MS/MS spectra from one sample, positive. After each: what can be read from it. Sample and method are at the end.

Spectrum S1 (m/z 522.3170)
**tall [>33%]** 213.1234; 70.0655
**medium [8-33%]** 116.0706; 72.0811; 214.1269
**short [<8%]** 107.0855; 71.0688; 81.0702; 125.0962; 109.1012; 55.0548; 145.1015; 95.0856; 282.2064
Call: Small ions: 116.0706 C5H10NO2+, 72.0811 C4H10N+, 70.0655 C4H8N+. Tentative formulas, best first: C27H44N3O7+ 0.22. It comes off at 3.3 min.

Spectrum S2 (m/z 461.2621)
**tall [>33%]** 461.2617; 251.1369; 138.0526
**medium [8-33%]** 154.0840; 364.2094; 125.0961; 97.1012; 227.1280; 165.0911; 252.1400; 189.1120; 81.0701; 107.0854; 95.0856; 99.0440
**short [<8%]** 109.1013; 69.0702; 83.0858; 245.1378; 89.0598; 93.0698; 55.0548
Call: Small ions: 109.1013 C8H13+, 107.0854 C8H11+, 97.1012 C7H13+, 95.0856 C7H11+, 93.0698 C7H9+, 89.0598 C4H9O2+, 83.0858 C6H11+, 81.0701 C6H9+, 69.0702 C5H9+, 55.0548 C4H7+. It comes off at 3.6 min.

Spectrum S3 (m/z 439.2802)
**tall [>33%]** 86.0965 [C5H12N+]; 116.0706 [C5H10NO2+]
**medium [8-33%]** 70.0654 [C4H8N+]; 296.2214 [C17H30NO3+]
**short [<8%]** 69.0702 [C5H9+]; 87.0998; 324.2169 [C18H30NO4+]; 117.0741; 297.2249; 193.1224; 104.1070; 184.0734; 133.1010; 278.2120; 95.0855; 89.0599; 147.1167; 81.0700; 109.1012; 93.0699; 107.0854; 325.2195
Call: Ion C23H39N2O6+, likely [M+H]+ of C23H38N2O6; structure open. Confidence 0.70. It comes off at 3.3 min.
Structure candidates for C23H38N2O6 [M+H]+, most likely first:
  CCC(C)C(NC(=O)CC1CCC(=O)C1CCCCCO)C(=O)N1CCCC1C(=O)O (in silico) 0.17
  not listed 0.83

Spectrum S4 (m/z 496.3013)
**tall [>33%]** 86.0966 [C5H12N+]; 116.0707 [C5H10NO2+]
**medium [8-33%]** 268.1541 [C14H22NO4+]; 70.0655 [C4H8N+]
**short [<8%]** 193.1223 [C12H17O2+]; 109.1012 [C8H13+]; 87.0998; 269.1573; 222.1491 [C13H20NO2+]; 95.0856; 229.1554; 117.0744; 125.0961; 81.0701; 147.1167; 89.0600; 133.1011; 107.0856; 250.1441; 308.1850; 69.0702; 119.0855
Call: Tentative composition C25H42N3O7+. Confidence 0.51. It comes off at 3.4 min.

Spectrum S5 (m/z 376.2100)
**tall [>33%]** 120.0808 [C8H10N+]; 166.0863 [C9H12NO2+]
**medium [8-33%]** 312.1951 [C20H26NO2+ (loss of CH2O2 + H2O)]; 193.1223 [C12H17O2+]; 149.0598 [C9H9O2+]; 147.1168 [C11H15+]; 81.0701 [C6H9+]; 95.0856 [C7H11+]; 105.0699 [C8H9+]; 133.1012 [C10H13+]; 125.0961 [C8H13O+]; 69.0702 [C5H9+]; 107.0856 [C8H11+]; 93.0699 [C7H9+]; 109.1012 [C8H13+]; 67.0546 [C5H7+]; 358.2015 [C21H28NO4+ (loss of H2O)]; 91.0542 [C7H7+]; 99.0805 [C6H11O+]; 85.0649 [C5H9O+]; 83.0857 [C6H11+]; 131.0855 [C10H11+]
Call: Ion C21H30NO5+, likely [M+H]+ of C21H29NO5; structure open. Class: Carboxylic acids and derivatives. Confidence 0.87. It comes off at 3.6 min.

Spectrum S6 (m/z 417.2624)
**tall [>33%]** 417.2616 [precursor]
**medium [8-33%]** 149.0598 [C9H9O2+]
**short [<8%]** 93.0700 [C7H9+]; 95.0857 [C7H11+]; 81.0700 [C6H9+]; 119.0857 [C9H11+]; 131.0853 [C10H11+]; 105.0337 [C7H5O+]; 91.0542 [C7H7+]; 133.1009 [C10H13+]; 145.1014 [C11H13+]; 109.1015 [C8H13+]; 107.0853 [C8H11+]; 67.0546 [C5H7+]; 133.0647 [C9H9O+]; 57.0341 [C3H5O+]; 105.0699 [C8H9+]; 117.0700 [C9H9+]; 173.0965 [C12H13O+]; 79.0544 [C6H7+]; 163.0756 [C10H11O2+]; 217.1225 [C14H17O2+]
Call: Tentative composition C23H38NaO5+. This ion alone may not settle the call. Confidence 0.86. It comes off at 4.0 min.

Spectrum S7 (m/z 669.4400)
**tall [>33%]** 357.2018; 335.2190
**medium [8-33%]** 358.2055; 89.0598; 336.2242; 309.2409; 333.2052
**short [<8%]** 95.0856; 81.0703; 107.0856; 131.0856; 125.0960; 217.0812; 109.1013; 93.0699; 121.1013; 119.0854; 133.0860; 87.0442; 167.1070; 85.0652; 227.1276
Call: Small ions: 131.0856 C10H11+, 121.1013 C9H13+, 109.1013 C8H13+, 107.0856 C8H11+, 95.0856 C7H11+, 93.0699 C7H9+, 89.0598 C4H9O2+, 81.0703 C6H9+. It comes off at 3.8 min.

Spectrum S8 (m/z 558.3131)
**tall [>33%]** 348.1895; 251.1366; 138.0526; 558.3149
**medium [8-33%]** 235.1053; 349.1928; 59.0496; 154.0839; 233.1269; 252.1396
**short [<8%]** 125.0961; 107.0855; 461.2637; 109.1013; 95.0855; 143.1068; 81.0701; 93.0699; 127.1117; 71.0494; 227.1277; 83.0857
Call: Small ions: 109.1013 C8H13+, 107.0855 C8H11+, 95.0855 C7H11+, 59.0496 C3H7O+. It comes off at 3.5 min.

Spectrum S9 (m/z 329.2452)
**tall [>33%]** 130.0499 [C5H8NO3+]; 72.0811 [C4H10N+]; 129.0658 [C5H9N2O2+]; 149.0598 [C9H9O2+]; 118.0862 [C5H12NO2+]; 147.0764 [C5H11N2O3+]
**medium [8-33%]** 93.0699 [C7H9+]; 265.2165; 95.0855 [C7H11+]; 81.0700 [C6H9+]; 84.0445 [C4H6NO+]; 109.1012 [C8H13+]; 98.9842; 83.0605 [C4H7N2+]; 67.0546 [C5H7+]; 133.1012 [C10H13+]; 275.2003; 293.2105; 277.2149; 121.1012 [C9H13+]; 107.0855 [C8H11+]; 101.0710 [C4H9N2O+]
Call: Tentative composition C17H33N2O4+. Class: Carboxylic acids and derivatives. Confidence 0.57. It comes off at 3.5 min.
Structure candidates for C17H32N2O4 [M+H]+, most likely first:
  5-amino-2-(dodecanoylamino)-5-oxopentanoic acid, CCCCCCCCCCCC(=O)NC(CCC(N)=O)C(=O)O 0.32
  not listed 0.68

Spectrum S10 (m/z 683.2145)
**tall [>33%]** 353.0999 [C18H18NaO6+]
**medium [8-33%]** 354.1038; 204.0867; 126.0552
**short [<8%]** 138.0550; 81.0702 [C6H9+]; 107.0856 [C8H11+]; 109.1010; 93.0700; 353.2286; 95.0855; 165.0912; 99.0442; 140.0682; 119.0853; 125.0961; 351.2150; 109.0647; 186.0755; 89.0598; 147.1169; 133.1013
Call: Tentative composition C36H36NaO12+. A better scan would help confirm this. Confidence 0.81. It comes off at 3.4 min.

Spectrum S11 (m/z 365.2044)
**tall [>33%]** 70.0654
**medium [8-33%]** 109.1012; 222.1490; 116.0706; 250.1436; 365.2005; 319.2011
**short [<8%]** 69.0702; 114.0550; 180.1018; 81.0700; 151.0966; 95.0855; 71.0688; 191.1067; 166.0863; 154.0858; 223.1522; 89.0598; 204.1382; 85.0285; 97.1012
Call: Small ions: 116.0706 C5H10NO2+, 114.0550 C5H8NO2+, 109.1012 C8H13+, 81.0700 C6H9+, 70.0654 C4H8N+, 69.0702 C5H9+. It comes off at 3.5 min.

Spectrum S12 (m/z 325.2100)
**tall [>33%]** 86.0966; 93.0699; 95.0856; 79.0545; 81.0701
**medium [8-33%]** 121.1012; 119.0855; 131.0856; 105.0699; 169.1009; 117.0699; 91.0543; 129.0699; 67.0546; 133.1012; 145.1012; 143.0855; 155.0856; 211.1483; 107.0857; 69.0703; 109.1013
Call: Small ions: 121.1012 C9H13+, 119.0855 C9H11+, 117.0699 C9H9+, 109.1013 C8H13+, 107.0857 C8H11+, 105.0699 C8H9+, 95.0856 C7H11+, 93.0699 C7H9+, 91.0543 C7H7+, 86.0966 C5H12N+, 81.0701 C6H9+, 79.0545 C6H7+, 69.0703 C5H9+, 67.0546 C5H7+. It comes off at 3.6 min.

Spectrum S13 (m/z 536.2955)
**tall [>33%]** 116.0706 [C5H10NO2+]
**medium [8-33%]** 86.0966 [C5H12N+]; 70.0655 [C4H8N+]
**short [<8%]** 262.1436 [C15H20NO3+]; 117.0741; 308.1482; 393.2387; 280.1540; 69.0702; 213.1238; 375.2280; 87.0998
Call: Tentative composition C23H48NNaO9P+. This ion alone may not settle the call. Confidence 0.52. It comes off at 3.7 min.

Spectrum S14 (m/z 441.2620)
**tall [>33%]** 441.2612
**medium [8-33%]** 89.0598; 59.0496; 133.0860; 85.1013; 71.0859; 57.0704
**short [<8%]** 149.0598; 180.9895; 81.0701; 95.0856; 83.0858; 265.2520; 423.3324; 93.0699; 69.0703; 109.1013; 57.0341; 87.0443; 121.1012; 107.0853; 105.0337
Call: Small ions: 121.1012 C9H13+, 109.1013 C8H13+, 107.0853 C8H11+, 95.0856 C7H11+, 93.0699 C7H9+, 89.0598 C4H9O2+, 87.0443 C4H7O2+, 85.1013 C6H13+, 83.0858 C6H11+, 81.0701 C6H9+, 71.0859 C5H11+, 69.0703 C5H9+, 59.0496 C3H7O+, 57.0704 C4H9+, 57.0341 C3H5O+. Tentative formulas, best first: C20H42O8P+ 0.37. It comes off at 4.0 min.

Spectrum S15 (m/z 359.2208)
**tall [>33%]** 179.0704 [C10H11O3+]; 163.0755 [C10H11O2+]; 113.0597 [C6H9O2+]; 121.0284 [C7H5O2+]; 105.0336 [C7H5O+]; 95.0492 [C6H7O+]
**medium [8-33%]** 109.0649 [C7H9O+]; 85.0649 [C5H9O+]; 85.0286 [C4H5O2+]; 67.0546 [C5H7+]; 57.0340 [C3H5O+]; 149.0598 [C9H9O2+]; 91.0543 [C7H7+]; 95.0856 [C7H11+]; 117.0699 [C9H9+]; 180.0738; 131.0855 [C10H11+]; 93.0700 [C7H9+]; 164.0788; 81.0701 [C6H9+]; 105.0699 [C8H9+]; 79.0544 [C6H7+]
Call: Tentative composition C22H31O4+. A better scan would help confirm this. Confidence 0.65. It comes off at 3.7 min.

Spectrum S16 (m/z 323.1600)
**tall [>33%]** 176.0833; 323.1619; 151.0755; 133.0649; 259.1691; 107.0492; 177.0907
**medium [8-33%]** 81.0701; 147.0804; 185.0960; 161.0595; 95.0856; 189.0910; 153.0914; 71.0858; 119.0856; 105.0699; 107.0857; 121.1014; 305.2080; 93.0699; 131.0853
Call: Small ions: 131.0853 C10H11+, 121.1014 C9H13+, 119.0856 C9H11+, 107.0857 C8H11+, 105.0699 C8H9+, 95.0856 C7H11+, 93.0699 C7H9+, 81.0701 C6H9+, 71.0858 C5H11+. Tentative formulas, best first: C16H23N2O5+ 0.36. It comes off at 3.8 min.

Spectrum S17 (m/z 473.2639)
**tall [>33%]** 120.0808 [C8H10N+]; 116.0706 [C5H10NO2+]; 70.0654 [C4H8N+]
**medium [8-33%]** 163.0754 [C10H11O2+]
**short [<8%]** 121.0842; 105.0335 [C7H5O+]; 159.0653 [C7H11O4+]; 330.2060 [C20H28NO3+]; 117.0744; 59.0496 [C3H7O+]; 358.2014 [C21H28NO4+]; 312.1949; 193.1220; 147.1168; 164.0789; 455.2536; 308.1842; 101.0233; 173.1318; 81.0700; 107.0855; 109.1014
Call: Ion C26H37N2O6+, likely [M+H]+ of C26H36N2O6; structure open. Confidence 0.76. It comes off at 3.6 min.

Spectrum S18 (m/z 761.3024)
**tall [>33%]** 299.1384 [C17H19N2O3+]
**medium [8-33%]** 475.1711 [C23H27N2O9+]; 300.1415; 241.1335 [C15H17N2O+]
**short [<8%]** 89.0598 [C4H9O2+]; 476.1742; 133.0859 [C6H13O3+]; 301.1537; 69.0702; 287.1386; 457.1605; 271.1438; 224.1072; 97.1013; 242.1365; 177.1121; 83.0857
Call: Ion C39H45N4O12+, likely [M+H]+ of C39H44N4O12; structure open. Class: Tetrapyrroles and derivatives. Confidence 0.92. It comes off at 3.6 min.
Structure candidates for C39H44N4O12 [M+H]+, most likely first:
  Bilirubin glucuronide, C=CC1=C(C)C(=Cc2[nH]c(Cc3[nH]c(C=C4NC(=O)C(C)=C4C=C)c(C)c3CCC(=O)O)c(CCC(=O)OC3OC(C(=O)O)C(O)C(O)C3O)c2C)NC1=O 0.25
  mono(glucosyluronic acid)bilirubin, C=CC1=C(C)C(=Cc2[nH]c(Cc3[nH]c(C=C4NC(=O)C(C)=C4C=C)c(C)c3CCC(=O)OC3OC(C(=O)O)C(O)C(O)C3O)c(CCC(=O)O)c2C)NC1=O 0.21
  C=CC1=C(C)C(=Cc2[nH]c(Cc3[nH]c(C=C4NC(=O)C(C)=C4C=C)c(C)c3CCC(=O)O)c(CCC(=O)OC3C(O)OC(C(=O)O)C(O)C3O)c2C)NC1=O 0.06
  not listed 0.48

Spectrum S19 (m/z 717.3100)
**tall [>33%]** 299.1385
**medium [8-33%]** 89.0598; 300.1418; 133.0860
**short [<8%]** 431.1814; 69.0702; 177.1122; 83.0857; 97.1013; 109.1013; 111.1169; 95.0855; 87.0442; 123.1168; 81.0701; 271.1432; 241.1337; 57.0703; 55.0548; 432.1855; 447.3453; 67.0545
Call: Small ions: 89.0598 C4H9O2+, 69.0702 C5H9+. It comes off at 3.6 min.

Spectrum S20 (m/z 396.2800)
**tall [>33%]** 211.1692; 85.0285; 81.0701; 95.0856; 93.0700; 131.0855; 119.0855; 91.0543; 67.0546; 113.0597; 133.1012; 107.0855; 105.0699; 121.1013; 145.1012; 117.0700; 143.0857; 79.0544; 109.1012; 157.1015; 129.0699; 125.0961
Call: Small ions: 157.1015 C12H13+, 145.1012 C11H13+, 143.0857 C11H11+, 133.1012 C10H13+, 131.0855 C10H11+, 129.0699 C10H9+, 121.1013 C9H13+, 119.0855 C9H11+, 117.0700 C9H9+, 109.1012 C8H13+, 107.0855 C8H11+, 105.0699 C8H9+, 95.0856 C7H11+, 93.0700 C7H9+, 91.0543 C7H7+, 85.0285 C4H5O2+, 81.0701 C6H9+, 79.0544 C6H7+, 67.0546 C5H7+. It comes off at 3.5 min.

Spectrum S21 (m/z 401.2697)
**tall [>33%]** 401.2702 [precursor]; 309.2206 [C22H29O+ (loss of C3H8O3)]; 93.0699 [C7H9+]; 129.0699 [C10H9+]; 81.0701 [C6H9+]; 95.0856 [C7H11+]; 117.0699 [C9H9+]; 67.0546 [C5H7+]; 109.1012 [C8H13+]; 143.0856 [C11H11+]; 171.1167 [C13H15+]; 91.0543 [C7H7+]; 291.2105 [C22H27+]; 131.0856 [C10H11+]; 119.0855 [C9H11+]; 267.2105 [C20H27+]; 145.1011 [C11H13+]; 169.1012 [C13H13+]; 133.1012 [C10H13+]; 105.0699 [C8H9+]; 157.1013 [C12H13+]; 79.0545 [C6H7+]
Call: Tentative composition C25H37O4+. Confidence 0.82. It comes off at 4.0 min.

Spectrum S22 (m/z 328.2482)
**tall [>33%]** 81.0701 [C6H9+]; 95.0855 [C7H11+]; 93.0699 [C7H9+]; 275.2002 [C18H27O2+ (loss of 2 H2O + NH3)]; 293.2108 [C18H29O3+ (loss of H2O + NH3)]; 67.0546 [C5H7+]; 107.0855 [C8H11+]; 109.1013 [C8H13+]; 69.0702 [C5H9+]; 133.1012 [C10H13+]; 265.2159 [C17H29O2+ (loss of CH5NO2)]; 121.1012 [C9H13+]; 119.0855 [C9H11+]; 79.0545 [C6H7+]; 91.0543 [C7H7+]; 247.2056 [C17H27O+ (loss of CH7NO3)]; 147.1169 [C11H15+]; 135.1168 [C10H15+]; 105.0700 [C8H9+]; 83.0857 [C6H11+]; 145.1012 [C11H13+]; 131.0855 [C10H11+]
Call: Ion C18H34NO4+, likely [M+NH4]+ of C18H30O4; structure open. Confidence 0.87. It comes off at 3.6 min.

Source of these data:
Organism: Homo sapiens
MS platform: Q Exactive
Method: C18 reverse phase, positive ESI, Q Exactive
Material: feces
Time: day 14
Extract: ethanol-water (9:1)
Repository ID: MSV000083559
